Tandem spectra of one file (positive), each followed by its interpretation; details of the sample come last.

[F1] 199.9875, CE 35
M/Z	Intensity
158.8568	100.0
Reads as inorganic or metal-containing ion. (p = 0.65). Elutes at 1869 s.

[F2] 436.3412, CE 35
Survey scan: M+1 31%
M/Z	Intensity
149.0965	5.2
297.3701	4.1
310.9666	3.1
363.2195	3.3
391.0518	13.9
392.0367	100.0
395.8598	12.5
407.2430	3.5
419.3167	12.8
Ion formula probably C26H46NO4+. Some main peaks are unassigned, so the spectrum may be mixed. Elutes at 1797 s.

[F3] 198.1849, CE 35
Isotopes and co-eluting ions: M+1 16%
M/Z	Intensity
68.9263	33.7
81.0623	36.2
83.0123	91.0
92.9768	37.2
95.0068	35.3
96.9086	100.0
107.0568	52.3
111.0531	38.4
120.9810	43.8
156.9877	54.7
Ion formula probably C12H24NO+. Some main peaks are unassigned, so the spectrum may be mixed. Elutes at 1881 s.

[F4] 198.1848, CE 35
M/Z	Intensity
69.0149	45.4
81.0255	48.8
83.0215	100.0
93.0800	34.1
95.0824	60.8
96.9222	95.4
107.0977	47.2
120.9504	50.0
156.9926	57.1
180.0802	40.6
Ion formula probably C12H24NO+. Some main peaks are unassigned, so the spectrum may be mixed. The spectrum may be mixed. Elutes at 1857 s.

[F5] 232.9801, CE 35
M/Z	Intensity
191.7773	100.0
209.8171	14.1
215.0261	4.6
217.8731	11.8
Reads as inorganic or metal-containing ion. A better scan would help confirm this. (p = 0.78). Elutes at 1866 s.

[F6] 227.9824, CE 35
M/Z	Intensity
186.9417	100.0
Reads as inorganic or metal-containing ion. (p = 0.65). Elutes at 1829 s.

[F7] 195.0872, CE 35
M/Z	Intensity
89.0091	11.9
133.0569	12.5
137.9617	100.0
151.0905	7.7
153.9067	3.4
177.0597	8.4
Ion formula probably C8H11N4O2+. A better scan would help confirm this. Some main peaks are unassigned, so the spectrum may be mixed. The spectrum may be mixed. Elutes at 1920 s.

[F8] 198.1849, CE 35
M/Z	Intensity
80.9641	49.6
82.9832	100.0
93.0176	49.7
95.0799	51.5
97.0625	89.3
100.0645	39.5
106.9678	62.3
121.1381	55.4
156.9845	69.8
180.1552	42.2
Ion formula probably C12H24NO+. Some main peaks are unassigned, so the spectrum may be mixed. The spectrum may be mixed. Elutes at 1855 s.

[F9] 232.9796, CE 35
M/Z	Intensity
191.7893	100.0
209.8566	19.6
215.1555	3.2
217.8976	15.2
Reads as inorganic or metal-containing ion. (p = 0.65). Elutes at 1756 s.

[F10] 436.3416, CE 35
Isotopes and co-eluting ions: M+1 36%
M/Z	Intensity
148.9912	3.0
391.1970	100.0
Ion formula probably C26H46NO4+. Some main peaks are unassigned, so the spectrum may be mixed. Elutes at 1872 s.

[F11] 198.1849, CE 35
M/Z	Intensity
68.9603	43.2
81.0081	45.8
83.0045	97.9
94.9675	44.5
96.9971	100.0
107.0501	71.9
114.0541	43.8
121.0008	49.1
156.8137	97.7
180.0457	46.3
Ion formula probably C12H24NO+. Some main peaks are unassigned, so the spectrum may be mixed. Elutes at 1934 s.

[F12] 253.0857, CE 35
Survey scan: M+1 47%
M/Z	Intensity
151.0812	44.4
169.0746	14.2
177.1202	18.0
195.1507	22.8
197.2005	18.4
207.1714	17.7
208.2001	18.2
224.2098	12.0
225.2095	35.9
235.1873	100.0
Unassigned. Elutes at 1875 s.

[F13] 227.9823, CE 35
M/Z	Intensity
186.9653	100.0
Reads as inorganic or metal-containing ion. (p = 0.65). Elutes at 1858 s.

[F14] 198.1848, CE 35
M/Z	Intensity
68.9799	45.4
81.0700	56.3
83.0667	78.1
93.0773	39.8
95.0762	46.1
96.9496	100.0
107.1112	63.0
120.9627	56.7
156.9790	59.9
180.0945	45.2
Ion formula probably C12H24NO+. Some main peaks are unassigned, so the spectrum may be mixed. Elutes at 1883 s.

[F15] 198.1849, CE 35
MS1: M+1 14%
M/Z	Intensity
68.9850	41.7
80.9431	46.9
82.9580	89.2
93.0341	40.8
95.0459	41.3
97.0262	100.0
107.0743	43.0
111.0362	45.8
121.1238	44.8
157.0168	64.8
Ion formula probably C12H24NO+. Some main peaks are unassigned, so the spectrum may be mixed. Elutes at 1777 s.

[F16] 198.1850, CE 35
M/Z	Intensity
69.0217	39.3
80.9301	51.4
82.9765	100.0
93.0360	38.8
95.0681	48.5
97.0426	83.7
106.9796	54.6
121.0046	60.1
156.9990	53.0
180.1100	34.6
Ion formula probably C12H24NO+. This spectrum alone may not be enough to confirm it. Some main peaks are unassigned, so the spectrum may be mixed. Elutes at 1910 s.

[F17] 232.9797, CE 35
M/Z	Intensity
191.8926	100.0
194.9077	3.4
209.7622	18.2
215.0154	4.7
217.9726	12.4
Reads as inorganic or metal-containing ion. (p = 0.80) The spectrum may be mixed. Elutes at 1841 s.

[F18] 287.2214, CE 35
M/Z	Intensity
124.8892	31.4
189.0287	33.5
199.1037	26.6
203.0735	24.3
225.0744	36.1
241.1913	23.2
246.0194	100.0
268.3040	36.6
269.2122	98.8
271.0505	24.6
Ion formula probably C16H31O4+. Some main peaks are unassigned, so the spectrum may be mixed. The spectrum may be mixed. Elutes at 1792 s.

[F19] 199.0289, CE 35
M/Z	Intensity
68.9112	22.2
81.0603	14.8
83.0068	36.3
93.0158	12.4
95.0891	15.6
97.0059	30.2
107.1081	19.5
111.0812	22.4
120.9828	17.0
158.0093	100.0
Precursor loses C6H6 to 120.9828. Elutes at 1836 s.

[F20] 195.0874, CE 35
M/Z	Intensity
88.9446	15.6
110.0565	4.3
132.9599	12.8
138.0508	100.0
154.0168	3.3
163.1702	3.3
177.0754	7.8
Ion formula probably C8H11N4O2+. Some main peaks are unassigned, so the spectrum may be mixed. The spectrum may be mixed. Elutes at 1916 s.

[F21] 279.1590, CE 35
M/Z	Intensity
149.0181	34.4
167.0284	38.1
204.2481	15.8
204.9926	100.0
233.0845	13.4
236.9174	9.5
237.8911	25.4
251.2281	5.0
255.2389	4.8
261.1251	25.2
Ion formula probably C16H23O4+. This spectrum alone may not be enough to confirm it. Some main peaks are unassigned, so the spectrum may be mixed. Elutes at 1759 s.

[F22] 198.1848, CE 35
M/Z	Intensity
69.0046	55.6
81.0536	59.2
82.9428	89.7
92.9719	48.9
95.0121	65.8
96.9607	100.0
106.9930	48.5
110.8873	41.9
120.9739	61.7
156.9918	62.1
Ion formula probably C12H24NO+. Some main peaks are unassigned, so the spectrum may be mixed. Elutes at 1805 s.

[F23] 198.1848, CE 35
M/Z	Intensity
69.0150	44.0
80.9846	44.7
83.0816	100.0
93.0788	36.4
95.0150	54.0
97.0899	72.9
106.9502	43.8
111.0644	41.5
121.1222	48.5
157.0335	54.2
Ion formula probably C12H24NO+. Some main peaks are unassigned, so the spectrum may be mixed. Elutes at 1826 s.

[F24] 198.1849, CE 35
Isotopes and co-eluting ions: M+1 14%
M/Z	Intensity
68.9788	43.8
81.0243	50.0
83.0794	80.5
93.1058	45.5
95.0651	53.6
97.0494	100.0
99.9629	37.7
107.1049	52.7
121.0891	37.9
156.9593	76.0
Ion formula probably C12H24NO+. Some main peaks are unassigned, so the spectrum may be mixed. Elutes at 1803 s.

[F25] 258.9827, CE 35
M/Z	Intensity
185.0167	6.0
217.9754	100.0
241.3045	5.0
Ion formula probably C7H8BrN4O2+. Some main peaks are unassigned, so the spectrum may be mixed. Elutes at 1764 s.

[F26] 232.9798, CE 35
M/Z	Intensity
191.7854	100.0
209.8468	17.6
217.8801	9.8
Reads as inorganic or metal-containing ion. (p = 0.80). Elutes at 1868 s.

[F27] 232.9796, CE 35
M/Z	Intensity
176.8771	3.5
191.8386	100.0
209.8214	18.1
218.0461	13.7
Reads as inorganic or metal-containing ion. (p = 0.65) The spectrum may be mixed. Elutes at 1812 s.

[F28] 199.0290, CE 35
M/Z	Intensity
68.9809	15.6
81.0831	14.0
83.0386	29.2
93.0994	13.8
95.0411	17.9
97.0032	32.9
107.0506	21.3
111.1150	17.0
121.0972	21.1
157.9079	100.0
Unknown. The spectrum may be mixed. Elutes at 1812 s.

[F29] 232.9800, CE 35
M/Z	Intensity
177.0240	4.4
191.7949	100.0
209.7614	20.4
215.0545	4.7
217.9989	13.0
Reads as inorganic or metal-containing ion. (p = 0.80). Elutes at 1904 s.

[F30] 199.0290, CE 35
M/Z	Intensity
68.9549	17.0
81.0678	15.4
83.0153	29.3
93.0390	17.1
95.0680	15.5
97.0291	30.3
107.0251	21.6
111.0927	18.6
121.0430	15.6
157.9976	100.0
Low-mass fragments fit 97.0291 C5H5O2+. Elutes at 1838 s.

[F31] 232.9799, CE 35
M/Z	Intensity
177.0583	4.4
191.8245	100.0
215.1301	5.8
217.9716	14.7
Reads as inorganic or metal-containing ion. A better scan would help confirm this. (p = 0.78). Elutes at 1895 s.

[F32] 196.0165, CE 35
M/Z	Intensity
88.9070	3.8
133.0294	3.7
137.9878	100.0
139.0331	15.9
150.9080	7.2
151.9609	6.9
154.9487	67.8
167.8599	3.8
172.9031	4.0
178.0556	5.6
Reads as inorganic or metal-containing ion. (p = 0.65). Elutes at 1952 s.

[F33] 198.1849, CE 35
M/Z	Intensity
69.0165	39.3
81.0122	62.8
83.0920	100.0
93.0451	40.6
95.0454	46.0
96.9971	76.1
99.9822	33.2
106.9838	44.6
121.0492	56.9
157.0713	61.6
Ion formula probably C12H24NO+. Some main peaks are unassigned, so the spectrum may be mixed. Elutes at 1932 s.

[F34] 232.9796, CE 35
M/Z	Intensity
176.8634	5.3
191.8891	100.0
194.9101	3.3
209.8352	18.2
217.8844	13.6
Reads as inorganic or metal-containing ion. A better scan would help confirm this. (p = 0.78). Elutes at 1836 s.

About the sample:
MS platform: LTQ-FT (Thermo Fisher Scientific)
Run details: blank injection
Data set: LC-MS analysis of parsley
Accession: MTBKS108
